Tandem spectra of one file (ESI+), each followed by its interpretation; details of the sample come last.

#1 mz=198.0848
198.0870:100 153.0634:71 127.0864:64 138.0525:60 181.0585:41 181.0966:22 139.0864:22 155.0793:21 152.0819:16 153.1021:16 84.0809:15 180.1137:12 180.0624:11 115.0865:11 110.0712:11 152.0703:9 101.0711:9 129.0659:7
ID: Precursor loses NH3 to 181.0585, HNCO to 155.0793, CH3NO to 153.0634. Low-mass fragments fit 129.0659 C5H9N2O2+, 115.0865 C5H11N2O+, 101.0711 C4H9N2O+. Formula candidates: C6H13N3NaO3+ (score 0.72, explains 65%). The first would be C6H13N3O3 as [M+Na]+. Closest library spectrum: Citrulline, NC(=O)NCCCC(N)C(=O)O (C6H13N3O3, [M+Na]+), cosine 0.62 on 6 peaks; too weak to name it. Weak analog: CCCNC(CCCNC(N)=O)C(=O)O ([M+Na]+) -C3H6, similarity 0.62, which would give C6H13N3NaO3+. Eluted at 22 s.

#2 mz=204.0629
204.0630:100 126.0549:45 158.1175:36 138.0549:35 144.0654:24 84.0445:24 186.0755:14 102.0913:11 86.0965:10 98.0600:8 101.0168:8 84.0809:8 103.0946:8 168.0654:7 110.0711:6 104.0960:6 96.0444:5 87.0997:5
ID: Tentative composition C9H11NNaO3+. Another ion of the same compound would help confirm this. Eluted at 23 s.

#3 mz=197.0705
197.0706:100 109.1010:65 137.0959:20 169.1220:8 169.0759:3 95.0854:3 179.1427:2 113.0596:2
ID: Tentative composition C12H9N2O+. Another ion of the same compound would help confirm this. Eluted at 193 s.

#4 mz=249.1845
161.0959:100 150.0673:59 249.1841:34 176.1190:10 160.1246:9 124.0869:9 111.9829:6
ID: Ion C16H25O2+, likely [M+H]+ of C16H24O2; structure open. Eluted at 418 s.

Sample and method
Organism: Homo sapiens
Instrument: Q Exactive
Sample: clinical group: no disease reported; extract: methanol-water (1:1); material: tooth powder; method: C18 reverse phase, ESI positive, Q Exactive
Dataset: phase2 1000 teeth
Keywords: Teeth, Stains
MassIVE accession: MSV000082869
